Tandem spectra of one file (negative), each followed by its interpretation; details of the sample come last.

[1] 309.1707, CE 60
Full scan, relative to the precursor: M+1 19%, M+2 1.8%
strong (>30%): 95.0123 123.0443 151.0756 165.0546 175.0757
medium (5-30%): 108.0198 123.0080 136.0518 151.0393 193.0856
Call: Tentative composition C17H25O5-. A better scan would help confirm this. tR 5.8 min.

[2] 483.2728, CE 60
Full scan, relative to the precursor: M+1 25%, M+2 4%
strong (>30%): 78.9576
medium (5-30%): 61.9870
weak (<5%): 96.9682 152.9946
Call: Tentative composition C22H44O9P-. tR 5.8 min.

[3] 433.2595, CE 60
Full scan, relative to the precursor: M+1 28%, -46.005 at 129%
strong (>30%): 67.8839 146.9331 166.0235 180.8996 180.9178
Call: Tentative composition C25H37O6-. Some main peaks are unassigned, so the spectrum may be mixed. tR 6.2 min.

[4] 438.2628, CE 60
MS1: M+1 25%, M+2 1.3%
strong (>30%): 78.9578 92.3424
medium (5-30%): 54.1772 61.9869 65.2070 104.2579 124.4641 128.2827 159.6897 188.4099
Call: Tentative composition C20H41NO7P-. tR 6.1 min.

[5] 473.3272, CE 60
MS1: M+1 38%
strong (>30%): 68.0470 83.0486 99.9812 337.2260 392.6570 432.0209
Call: Tentative composition C29H45O5-. Some main peaks are unassigned, so the spectrum may be mixed. tR 6.0 min.

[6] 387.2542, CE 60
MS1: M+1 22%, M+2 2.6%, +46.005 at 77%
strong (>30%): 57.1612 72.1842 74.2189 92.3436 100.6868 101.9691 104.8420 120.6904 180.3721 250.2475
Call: Tentative composition C24H35O4-. Some main peaks are unassigned, so the spectrum may be mixed. tR 6.2 min.

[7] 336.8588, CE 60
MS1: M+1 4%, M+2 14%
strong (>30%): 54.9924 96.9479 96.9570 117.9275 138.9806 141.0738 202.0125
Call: Likely inorganic or metal-containing ion. A better scan would help confirm this. tR 6.2 min.

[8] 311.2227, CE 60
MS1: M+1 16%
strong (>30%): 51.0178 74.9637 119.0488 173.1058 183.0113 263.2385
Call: Tentative composition C18H31O4-. Some main peaks are unassigned, so the spectrum may be mixed. tR 6.0 min.

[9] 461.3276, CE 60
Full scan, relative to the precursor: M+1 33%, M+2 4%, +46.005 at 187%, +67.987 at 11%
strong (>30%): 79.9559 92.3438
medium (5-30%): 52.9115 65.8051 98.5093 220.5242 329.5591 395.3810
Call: Tentative composition C28H45O5-. Some main peaks are unassigned, so the spectrum may be mixed. tR 6.1 min.

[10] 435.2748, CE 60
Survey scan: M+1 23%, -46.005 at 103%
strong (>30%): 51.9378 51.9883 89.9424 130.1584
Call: Ion formula C25H39O6-; adduct and structure open. A better scan would help confirm this. Some main peaks are unassigned, so the spectrum may be mixed. tR 6.0 min.

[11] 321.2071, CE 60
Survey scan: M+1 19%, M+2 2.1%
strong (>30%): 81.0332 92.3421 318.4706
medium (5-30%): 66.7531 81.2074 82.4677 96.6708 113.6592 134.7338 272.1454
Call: Tentative composition C19H29O4-. A better scan would help confirm this. Some main peaks are unassigned, so the spectrum may be mixed. tR 6.1 min.

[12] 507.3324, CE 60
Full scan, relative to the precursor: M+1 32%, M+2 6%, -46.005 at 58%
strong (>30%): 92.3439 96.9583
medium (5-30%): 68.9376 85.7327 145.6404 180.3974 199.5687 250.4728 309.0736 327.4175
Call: Tentative composition C29H47O7-. Another ion of the same compound would help confirm this. Some main peaks are unassigned, so the spectrum may be mixed. tR 6.0 min.

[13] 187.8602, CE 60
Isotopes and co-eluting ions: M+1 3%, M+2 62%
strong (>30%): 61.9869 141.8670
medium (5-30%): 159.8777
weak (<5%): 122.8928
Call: Likely inorganic or metal-containing ion. tR 5.9 min.

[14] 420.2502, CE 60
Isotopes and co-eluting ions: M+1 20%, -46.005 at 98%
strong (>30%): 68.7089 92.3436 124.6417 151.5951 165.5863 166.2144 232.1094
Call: Tentative composition C22H34N3O5-. A better scan would help confirm this. Some main peaks are unassigned, so the spectrum may be mixed. tR 6.0 min.

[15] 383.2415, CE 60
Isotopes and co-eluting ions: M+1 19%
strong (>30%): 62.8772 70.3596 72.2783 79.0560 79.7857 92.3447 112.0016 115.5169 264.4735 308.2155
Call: Tentative composition C19H36NaO6-. Another ion of the same compound would help confirm this. Some main peaks are unassigned, so the spectrum may be mixed. tR 6.0 min.

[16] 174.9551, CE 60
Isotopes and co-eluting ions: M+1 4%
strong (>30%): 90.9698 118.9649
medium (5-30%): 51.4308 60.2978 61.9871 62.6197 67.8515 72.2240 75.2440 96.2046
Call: Likely inorganic or metal-containing ion. tR 6.0 min.

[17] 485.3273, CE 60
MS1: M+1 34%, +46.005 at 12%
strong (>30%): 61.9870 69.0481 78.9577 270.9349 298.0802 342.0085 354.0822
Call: Tentative composition C30H45O5-. Some main peaks are unassigned, so the spectrum may be mixed. tR 6.2 min.

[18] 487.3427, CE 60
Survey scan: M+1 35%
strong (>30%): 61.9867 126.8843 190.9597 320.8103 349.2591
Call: Tentative composition C30H47O5-. Some main peaks are unassigned, so the spectrum may be mixed. tR 5.9 min.

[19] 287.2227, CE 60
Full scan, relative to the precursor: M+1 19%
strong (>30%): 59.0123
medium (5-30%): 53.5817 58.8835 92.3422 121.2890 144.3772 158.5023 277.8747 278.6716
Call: Ion formula C16H31O4-; adduct and structure open. A better scan would help confirm this. Some main peaks are unassigned, so the spectrum may be mixed. tR 5.9 min.

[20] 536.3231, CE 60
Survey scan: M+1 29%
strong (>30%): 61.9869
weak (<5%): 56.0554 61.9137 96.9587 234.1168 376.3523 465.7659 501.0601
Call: Tentative composition C29H46NO8-. tR 5.9 min.

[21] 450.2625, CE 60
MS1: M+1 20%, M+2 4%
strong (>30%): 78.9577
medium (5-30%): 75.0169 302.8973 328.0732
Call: Tentative composition C21H41NO7P-. A better scan would help confirm this. tR 6.3 min.

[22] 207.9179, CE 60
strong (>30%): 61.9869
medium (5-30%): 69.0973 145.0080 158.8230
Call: Likely inorganic or metal-containing ion. tR 5.9 min.

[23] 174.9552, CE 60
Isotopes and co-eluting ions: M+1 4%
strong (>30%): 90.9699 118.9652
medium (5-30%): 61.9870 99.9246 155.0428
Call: Likely inorganic or metal-containing ion. tR 6.4 min.

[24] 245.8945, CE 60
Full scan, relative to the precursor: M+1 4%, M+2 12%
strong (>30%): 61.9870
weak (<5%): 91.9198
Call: Likely inorganic or metal-containing ion. tR 6.1 min.

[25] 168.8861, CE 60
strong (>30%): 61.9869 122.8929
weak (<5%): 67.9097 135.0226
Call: Likely inorganic or metal-containing ion. tR 6.3 min.

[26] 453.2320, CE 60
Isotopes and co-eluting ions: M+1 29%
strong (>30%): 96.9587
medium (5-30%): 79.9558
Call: Tentative composition C24H37O6S-. A better scan would help confirm this. tR 6.1 min.

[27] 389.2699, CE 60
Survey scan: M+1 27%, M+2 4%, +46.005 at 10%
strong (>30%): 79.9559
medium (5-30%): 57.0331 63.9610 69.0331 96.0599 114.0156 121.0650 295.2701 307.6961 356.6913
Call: Tentative composition C24H37O4-. Some main peaks are unassigned, so the spectrum may be mixed. tR 6.4 min.

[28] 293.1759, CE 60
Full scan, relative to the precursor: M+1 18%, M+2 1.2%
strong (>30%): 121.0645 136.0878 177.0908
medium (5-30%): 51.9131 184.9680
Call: Tentative composition C17H25O4-. tR 6.2 min.

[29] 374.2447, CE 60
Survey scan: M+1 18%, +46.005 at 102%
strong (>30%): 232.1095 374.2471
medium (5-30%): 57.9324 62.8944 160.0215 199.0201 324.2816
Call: Tentative composition C21H32N3O3-. Another ion of the same compound would help confirm this. tR 6.0 min.

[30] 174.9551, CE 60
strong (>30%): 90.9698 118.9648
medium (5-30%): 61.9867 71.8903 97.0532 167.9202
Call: Likely inorganic or metal-containing ion. tR 5.8 min.

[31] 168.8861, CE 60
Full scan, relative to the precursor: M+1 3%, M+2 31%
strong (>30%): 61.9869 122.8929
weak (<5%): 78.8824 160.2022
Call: Likely inorganic or metal-containing ion. tR 5.9 min.

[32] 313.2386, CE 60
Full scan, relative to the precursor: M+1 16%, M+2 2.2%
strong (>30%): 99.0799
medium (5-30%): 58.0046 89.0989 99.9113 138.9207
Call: Ion formula C18H33O4-; adduct and structure open. Some main peaks are unassigned, so the spectrum may be mixed. tR 6.2 min.

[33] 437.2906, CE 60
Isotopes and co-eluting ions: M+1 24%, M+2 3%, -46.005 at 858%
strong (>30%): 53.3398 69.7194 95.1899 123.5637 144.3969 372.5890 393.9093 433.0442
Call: Tentative composition C25H41O6-. A better scan would help confirm this. Some main peaks are unassigned, so the spectrum may be mixed. tR 5.8 min.

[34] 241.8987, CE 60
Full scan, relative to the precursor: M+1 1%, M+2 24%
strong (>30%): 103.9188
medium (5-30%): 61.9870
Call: Likely inorganic or metal-containing ion. A better scan would help confirm this. tR 6.2 min.

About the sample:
Species: Rattus norvegicus
Mass spectrometer: Thermo Q Exactive Orbitrap
Time: 2 weeks
Health: CCl4-induced liver fibrosis
Material: feces
Treatment: normal saline (CCl4 model control)
Project: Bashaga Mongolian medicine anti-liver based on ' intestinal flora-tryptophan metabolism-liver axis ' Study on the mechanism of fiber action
